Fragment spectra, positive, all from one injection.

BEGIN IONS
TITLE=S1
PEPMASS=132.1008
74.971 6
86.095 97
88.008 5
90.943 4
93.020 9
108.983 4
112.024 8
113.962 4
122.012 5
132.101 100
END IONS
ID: Likely formula C6H13NO2 ([M+H]+, ion C6H14NO2+). A better scan would help confirm this. Estimated probability 0.92. RT 5.2 min.
Peak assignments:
- 86.095 C5H12N+ loss of CH2O2
- 132.101 precursor
Candidates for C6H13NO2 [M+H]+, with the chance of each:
- Leucine, CC(C)CC(N)C(=O)O, p=19%
- Isoleucine, CCC(C)C(N)C(=O)O, p=4%
- something else, p=77%

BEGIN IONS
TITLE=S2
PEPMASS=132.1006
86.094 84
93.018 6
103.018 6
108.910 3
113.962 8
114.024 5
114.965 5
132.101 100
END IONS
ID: Composition C6H14NO2+; not identified further. A better scan would help confirm this. RT 5.4 min.

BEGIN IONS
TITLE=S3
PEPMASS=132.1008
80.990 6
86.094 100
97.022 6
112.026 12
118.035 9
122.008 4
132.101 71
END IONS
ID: Composition C6H14NO2+; not identified further. A better scan would help confirm this. RT 4.7 min.

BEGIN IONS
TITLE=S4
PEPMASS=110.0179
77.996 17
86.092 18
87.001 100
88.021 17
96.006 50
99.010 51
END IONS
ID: Reads as magnesium adduct ion (MgC2H7O2Na+). Estimated probability 0.81. RT 5.5 min.

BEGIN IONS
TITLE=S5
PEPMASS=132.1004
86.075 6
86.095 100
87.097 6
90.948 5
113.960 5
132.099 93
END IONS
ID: Neutral losses: CH2O2 to 86.095. By mass alone: 86.095 C5H12N+. Formula: undetermined. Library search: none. RT 6.0 min.

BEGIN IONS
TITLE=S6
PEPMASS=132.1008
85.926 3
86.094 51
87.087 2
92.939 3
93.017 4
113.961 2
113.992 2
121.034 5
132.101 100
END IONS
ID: Composition C6H14NO2+; not identified further. A better scan would help confirm this. RT 6.1 min.

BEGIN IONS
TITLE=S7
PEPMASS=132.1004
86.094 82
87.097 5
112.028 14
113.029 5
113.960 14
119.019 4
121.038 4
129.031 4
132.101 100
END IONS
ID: Composition C6H14NO2+; not identified further. A better scan would help confirm this. RT 6.1 min.

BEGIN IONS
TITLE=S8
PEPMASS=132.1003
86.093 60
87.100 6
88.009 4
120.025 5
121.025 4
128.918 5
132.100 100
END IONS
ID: Composition C6H14NO2+; not identified further. A better scan would help confirm this. RT 5.2 min.

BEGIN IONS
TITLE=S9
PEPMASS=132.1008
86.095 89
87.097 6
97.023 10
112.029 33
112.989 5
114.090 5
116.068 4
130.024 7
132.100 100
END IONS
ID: Neutral losses: CH2O2 to 86.095. By mass alone: 86.095 C5H12N+. Formula: undetermined. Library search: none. RT 5.6 min.

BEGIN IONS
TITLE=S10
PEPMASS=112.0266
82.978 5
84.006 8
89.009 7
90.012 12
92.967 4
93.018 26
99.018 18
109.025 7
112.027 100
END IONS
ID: By mass alone: 99.018 C3H3N2O2+, 84.006 C3H2NO2+. Formula: undetermined. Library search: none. RT 5.9 min.

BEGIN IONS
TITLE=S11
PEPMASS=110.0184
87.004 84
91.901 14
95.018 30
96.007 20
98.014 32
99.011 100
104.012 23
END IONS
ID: Reads as magnesium adduct ion (MgC2H7O2Na+). A better scan would help confirm this. Estimated probability 0.80. RT 6.3 min.

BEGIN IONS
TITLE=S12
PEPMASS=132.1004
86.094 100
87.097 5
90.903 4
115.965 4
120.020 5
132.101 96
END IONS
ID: Composition C6H14NO2+; not identified further. A better scan would help confirm this. RT 5.5 min.

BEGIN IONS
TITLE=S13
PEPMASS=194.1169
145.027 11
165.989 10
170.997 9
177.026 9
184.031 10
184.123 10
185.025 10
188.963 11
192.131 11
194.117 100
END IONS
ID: Tentative composition C11H16NO2+. A better scan would help confirm this. RT 5.9 min.

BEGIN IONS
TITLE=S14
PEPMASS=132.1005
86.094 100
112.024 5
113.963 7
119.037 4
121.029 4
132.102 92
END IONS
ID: Composition C6H14NO2+; not identified further. A better scan would help confirm this. RT 5.2 min.

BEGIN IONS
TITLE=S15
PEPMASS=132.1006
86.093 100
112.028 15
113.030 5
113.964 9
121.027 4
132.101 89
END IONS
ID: Composition C6H14NO2+; not identified further. A better scan would help confirm this. RT 5.6 min.

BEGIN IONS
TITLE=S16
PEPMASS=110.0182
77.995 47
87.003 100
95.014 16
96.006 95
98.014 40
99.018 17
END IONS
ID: Reads as magnesium adduct ion (MgC2H7O2Na+). A better scan would help confirm this. Estimated probability 0.78. RT 5.2 min.

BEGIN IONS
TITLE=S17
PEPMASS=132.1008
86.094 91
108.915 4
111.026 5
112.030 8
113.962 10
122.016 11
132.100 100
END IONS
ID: Composition C6H14NO2+; not identified further. A better scan would help confirm this. RT 5.7 min.

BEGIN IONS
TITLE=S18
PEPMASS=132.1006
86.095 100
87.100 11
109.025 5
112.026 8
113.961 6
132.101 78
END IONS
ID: Composition C6H14NO2+; not identified further. A better scan would help confirm this. RT 5.1 min.

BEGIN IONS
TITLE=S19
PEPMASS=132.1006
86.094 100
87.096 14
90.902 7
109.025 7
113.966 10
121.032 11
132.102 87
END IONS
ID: Tentative composition C6H14NO2+. A better scan would help confirm this. RT 5.2 min.

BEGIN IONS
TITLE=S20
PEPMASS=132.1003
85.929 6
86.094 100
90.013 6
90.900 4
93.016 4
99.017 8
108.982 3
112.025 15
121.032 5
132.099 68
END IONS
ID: Neutral losses: CH2O2 to 86.094. Formula: undetermined. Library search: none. RT 5.9 min.

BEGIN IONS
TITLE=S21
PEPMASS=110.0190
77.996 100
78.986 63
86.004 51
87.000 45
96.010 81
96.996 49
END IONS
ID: Reads as magnesium adduct ion (MgC2H7O2Na+). A better scan would help confirm this. Estimated probability 0.80. RT 4.8 min.

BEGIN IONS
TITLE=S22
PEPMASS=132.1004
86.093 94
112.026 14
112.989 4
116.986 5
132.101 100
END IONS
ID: Tentative composition C6H14NO2+. A better scan would help confirm this. RT 5.4 min.

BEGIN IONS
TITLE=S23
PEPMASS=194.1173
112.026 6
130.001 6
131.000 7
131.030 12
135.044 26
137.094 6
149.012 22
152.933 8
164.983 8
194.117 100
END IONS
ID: Tentative composition C11H16NO2+. RT 6.0 min.

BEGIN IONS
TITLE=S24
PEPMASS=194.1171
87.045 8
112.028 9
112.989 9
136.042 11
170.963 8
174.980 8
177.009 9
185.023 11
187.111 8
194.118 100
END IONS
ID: Tentative composition C11H16NO2+. A better scan would help confirm this. RT 4.9 min.

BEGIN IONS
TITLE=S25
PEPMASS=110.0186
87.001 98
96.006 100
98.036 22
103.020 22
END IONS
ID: Reads as magnesium adduct ion (MgC2H7O2Na+). A better scan would help confirm this. Estimated probability 0.80. RT 4.8 min.

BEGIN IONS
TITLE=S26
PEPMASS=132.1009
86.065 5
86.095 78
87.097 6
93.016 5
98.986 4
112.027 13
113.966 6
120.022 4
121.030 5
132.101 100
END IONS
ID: Likely formula C6H13NO2 ([M+H]+, ion C6H14NO2+). Estimated probability 0.82. RT 5.8 min.
Peak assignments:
- 86.095 C5H12N+ loss of CH2O2
- 132.101 precursor
Candidates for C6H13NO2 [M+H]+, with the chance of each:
- Leucine, CC(C)CC(N)C(=O)O, p=26%
- something else, p=74%

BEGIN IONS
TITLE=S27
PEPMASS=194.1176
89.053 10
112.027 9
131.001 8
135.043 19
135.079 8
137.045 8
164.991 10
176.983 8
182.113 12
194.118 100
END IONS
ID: Tentative composition C11H16NO2+. A better scan would help confirm this. RT 5.6 min.

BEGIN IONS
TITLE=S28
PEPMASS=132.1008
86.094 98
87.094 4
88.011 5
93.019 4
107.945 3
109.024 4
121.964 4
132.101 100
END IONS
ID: Composition C6H14NO2+; not identified further. A better scan would help confirm this. RT 5.7 min.

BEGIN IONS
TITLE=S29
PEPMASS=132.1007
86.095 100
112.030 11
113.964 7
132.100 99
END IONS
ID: Tentative composition C6H14NO2+. Estimated probability 0.68. RT 4.8 min.
Peak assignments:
- 86.095 C5H12N+ loss of CH2O2
- 132.100 precursor
Candidates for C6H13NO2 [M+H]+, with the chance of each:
- Leucine, CC(C)CC(N)C(=O)O, p=26%
- something else, p=74%

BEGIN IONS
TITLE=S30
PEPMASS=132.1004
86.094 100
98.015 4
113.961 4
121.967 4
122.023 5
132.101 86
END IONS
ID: Tentative composition C6H14NO2+. A better scan would help confirm this. RT 4.8 min.

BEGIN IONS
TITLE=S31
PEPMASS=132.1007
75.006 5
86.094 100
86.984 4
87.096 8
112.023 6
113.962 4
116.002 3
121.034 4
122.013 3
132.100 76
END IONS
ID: Neutral losses: CH2O2 to 86.094. Formula: undetermined. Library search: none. RT 5.0 min.

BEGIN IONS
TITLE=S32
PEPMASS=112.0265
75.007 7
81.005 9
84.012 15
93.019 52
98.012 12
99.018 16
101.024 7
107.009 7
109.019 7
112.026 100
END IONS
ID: By mass alone: 99.018 C3H3N2O2+. Formula: undetermined. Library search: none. RT 4.8 min.

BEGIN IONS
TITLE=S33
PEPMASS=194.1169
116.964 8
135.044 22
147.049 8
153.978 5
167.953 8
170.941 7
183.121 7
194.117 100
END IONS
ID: Composition C11H16NO2+; not identified further. A better scan would help confirm this. RT 5.4 min.

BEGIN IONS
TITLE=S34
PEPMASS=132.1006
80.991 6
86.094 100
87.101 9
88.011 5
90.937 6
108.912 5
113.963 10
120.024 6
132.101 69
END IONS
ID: Tentative composition C6H14NO2+. A better scan would help confirm this. RT 4.8 min.

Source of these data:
MS platform: maXis
Study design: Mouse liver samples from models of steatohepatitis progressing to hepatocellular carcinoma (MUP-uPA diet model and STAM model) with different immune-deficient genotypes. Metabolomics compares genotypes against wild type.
Run type: blank
Study: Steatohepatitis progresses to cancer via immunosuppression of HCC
